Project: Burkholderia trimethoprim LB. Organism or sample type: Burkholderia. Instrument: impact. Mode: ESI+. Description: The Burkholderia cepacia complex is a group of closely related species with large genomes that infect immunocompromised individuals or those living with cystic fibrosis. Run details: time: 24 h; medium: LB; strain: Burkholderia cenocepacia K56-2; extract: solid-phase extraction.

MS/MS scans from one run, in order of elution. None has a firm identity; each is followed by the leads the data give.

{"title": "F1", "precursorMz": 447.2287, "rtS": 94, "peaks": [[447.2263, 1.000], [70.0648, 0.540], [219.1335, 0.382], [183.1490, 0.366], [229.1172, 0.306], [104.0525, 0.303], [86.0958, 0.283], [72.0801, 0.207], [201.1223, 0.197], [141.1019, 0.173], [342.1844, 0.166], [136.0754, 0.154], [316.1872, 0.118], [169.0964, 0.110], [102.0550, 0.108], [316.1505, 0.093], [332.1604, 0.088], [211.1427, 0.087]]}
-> Tentative composition C19H35N4O6S+. This scan alone may not settle the call. (p = 0.72).
Fragment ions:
m/z 70.0648 C4H8N+
m/z 72.0801 C4H10N+
m/z 86.0958 C5H12N+
m/z 102.0550 C4H8NO2+
m/z 104.0525 C4H10NS+
m/z 136.0754 C8H10NO+
m/z 141.1019 C7H13N2O+
m/z 169.0964 C8H13N2O2+
m/z 183.1490 C10H19N2O+
m/z 201.1223 C9H17N2O3+
m/z 211.1427 C11H19N2O2+
m/z 219.1335 C9H19N2O4+
m/z 229.1172 C10H17N2O4+
m/z 316.1505 C13H22N3O6+ (C6H13NS lost)
m/z 316.1872 C14H26N3O5+ (C5H9NOS lost)
m/z 332.1604 C17H22N3O4+ (C2H13NO2S lost)
m/z 342.1844 C16H28N3O3S+ (C3H7NO3 lost)
m/z 447.2263 C19H35N4O6S+ (precursor)

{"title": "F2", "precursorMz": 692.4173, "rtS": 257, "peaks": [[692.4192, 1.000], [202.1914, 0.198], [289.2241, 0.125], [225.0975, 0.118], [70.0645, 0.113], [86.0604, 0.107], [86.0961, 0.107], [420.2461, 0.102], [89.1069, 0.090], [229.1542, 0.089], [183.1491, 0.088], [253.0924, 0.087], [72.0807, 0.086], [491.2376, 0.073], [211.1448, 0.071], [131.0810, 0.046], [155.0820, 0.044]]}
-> Low-mass fragments fit 131.0810 C5H11N2O2+, 89.1069 C4H13N2+, 86.0961 C5H12N+, 86.0604 C4H8NO+, 72.0807 C4H10N+, 70.0645 C4H8N+.

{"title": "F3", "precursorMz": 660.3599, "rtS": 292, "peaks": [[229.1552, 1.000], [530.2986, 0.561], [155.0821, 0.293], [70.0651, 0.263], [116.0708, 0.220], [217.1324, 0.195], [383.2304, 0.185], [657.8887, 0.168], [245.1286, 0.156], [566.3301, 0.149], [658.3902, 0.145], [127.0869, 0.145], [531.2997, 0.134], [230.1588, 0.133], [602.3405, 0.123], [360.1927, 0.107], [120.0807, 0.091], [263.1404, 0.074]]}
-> Low-mass fragments fit 127.0869 C6H11N2O+, 120.0807 C8H10N+, 116.0708 C5H10NO2+, 70.0651 C4H8N+.

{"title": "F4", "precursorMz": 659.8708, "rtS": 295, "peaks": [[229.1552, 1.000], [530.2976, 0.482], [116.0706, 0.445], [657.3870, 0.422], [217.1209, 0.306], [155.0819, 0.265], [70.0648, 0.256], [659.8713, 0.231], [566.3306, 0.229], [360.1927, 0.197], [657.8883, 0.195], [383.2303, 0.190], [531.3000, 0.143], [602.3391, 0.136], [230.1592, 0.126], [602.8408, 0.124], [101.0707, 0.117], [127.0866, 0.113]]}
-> Low-mass fragments fit 116.0706 C5H10NO2+, 101.0707 C4H9N2O+, 70.0648 C4H8N+.

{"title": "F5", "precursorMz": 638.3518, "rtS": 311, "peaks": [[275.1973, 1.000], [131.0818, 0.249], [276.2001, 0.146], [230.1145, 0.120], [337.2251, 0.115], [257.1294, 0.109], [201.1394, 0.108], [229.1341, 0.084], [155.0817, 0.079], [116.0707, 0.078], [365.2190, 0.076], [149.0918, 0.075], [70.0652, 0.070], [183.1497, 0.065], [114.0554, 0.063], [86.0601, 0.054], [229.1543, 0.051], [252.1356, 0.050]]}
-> Low-mass fragments fit 149.0918 C5H13N2O3+, 116.0707 C5H10NO2+, 114.0554 C5H8NO2+, 86.0601 C4H8NO+, 70.0652 C4H8N+.

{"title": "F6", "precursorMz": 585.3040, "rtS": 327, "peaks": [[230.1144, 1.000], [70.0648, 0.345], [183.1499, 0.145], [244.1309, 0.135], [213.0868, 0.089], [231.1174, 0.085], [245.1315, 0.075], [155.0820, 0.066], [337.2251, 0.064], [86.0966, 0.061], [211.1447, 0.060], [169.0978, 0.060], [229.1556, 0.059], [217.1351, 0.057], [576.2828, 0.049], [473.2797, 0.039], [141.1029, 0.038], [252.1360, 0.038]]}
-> Low-mass fragments fit 86.0966 C5H12N+, 70.0648 C4H8N+.

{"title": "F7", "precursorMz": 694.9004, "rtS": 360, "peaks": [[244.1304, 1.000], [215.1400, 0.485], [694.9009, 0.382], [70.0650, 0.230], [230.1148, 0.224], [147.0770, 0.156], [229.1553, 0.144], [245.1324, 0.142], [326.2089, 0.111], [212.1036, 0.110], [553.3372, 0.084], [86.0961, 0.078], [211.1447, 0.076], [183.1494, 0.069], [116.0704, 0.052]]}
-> Low-mass fragments fit 116.0704 C5H10NO2+, 86.0961 C5H12N+, 70.0650 C4H8N+.

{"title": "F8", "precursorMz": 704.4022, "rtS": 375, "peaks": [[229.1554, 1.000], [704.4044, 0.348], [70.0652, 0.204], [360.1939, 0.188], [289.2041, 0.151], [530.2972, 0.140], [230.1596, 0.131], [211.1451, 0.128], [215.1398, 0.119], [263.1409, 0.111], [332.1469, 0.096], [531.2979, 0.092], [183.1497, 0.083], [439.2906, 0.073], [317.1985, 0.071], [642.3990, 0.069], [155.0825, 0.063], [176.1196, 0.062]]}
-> Low-mass fragments fit 70.0652 C4H8N+.

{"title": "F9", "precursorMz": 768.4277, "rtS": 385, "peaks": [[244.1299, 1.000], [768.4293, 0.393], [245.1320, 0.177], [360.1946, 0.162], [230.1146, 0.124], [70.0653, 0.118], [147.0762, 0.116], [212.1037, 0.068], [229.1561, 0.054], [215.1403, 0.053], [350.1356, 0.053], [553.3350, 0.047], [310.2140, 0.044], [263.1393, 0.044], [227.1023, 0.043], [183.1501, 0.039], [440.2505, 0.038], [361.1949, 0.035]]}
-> Low-mass fragments fit 147.0762 C5H11N2O3+, 70.0653 C4H8N+.

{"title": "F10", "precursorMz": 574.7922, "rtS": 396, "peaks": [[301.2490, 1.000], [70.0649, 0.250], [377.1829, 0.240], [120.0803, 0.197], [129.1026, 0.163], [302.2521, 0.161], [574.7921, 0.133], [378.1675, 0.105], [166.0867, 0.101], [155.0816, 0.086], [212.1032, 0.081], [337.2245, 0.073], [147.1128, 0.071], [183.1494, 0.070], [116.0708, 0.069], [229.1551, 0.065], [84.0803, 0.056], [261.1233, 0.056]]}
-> Low-mass fragments fit 129.1026 C6H13N2O+, 120.0803 C8H10N+, 116.0708 C5H10NO2+, 84.0803 C5H10N+, 70.0649 C4H8N+.

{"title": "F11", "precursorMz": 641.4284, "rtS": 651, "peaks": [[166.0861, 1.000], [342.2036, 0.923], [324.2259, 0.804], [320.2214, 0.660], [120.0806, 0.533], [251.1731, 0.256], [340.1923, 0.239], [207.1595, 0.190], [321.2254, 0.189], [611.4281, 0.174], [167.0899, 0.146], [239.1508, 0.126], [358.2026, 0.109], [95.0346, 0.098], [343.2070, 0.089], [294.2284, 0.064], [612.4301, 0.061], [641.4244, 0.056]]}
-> Low-mass fragments fit 120.0806 C8H10N+, 95.0346 C3H3N4+.

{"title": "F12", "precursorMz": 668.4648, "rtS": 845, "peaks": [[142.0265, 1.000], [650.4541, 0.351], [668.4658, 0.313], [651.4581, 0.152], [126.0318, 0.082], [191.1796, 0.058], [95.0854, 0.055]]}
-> Mass differences fit H2O to 650.4541. Formula candidates: C37H67NO7P+, score 0.65; C39H67KNO5+, score 0.28. The first would be C37H66NO7P as [M+H]+. Under C37H67NO7P+: main product ions: 650.4541 C37H65NO6P+, 191.1796 C14H23+, 142.0265 C2H9NO4P+, 126.0318 C2H9NO3P+, 95.0854 C7H11+.

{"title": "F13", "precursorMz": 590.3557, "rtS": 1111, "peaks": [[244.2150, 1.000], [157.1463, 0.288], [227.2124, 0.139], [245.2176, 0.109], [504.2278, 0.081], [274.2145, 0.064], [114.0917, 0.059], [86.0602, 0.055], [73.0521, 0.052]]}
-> Low-mass fragments fit 114.0917 C6H12NO+, 86.0602 C4H8NO+.
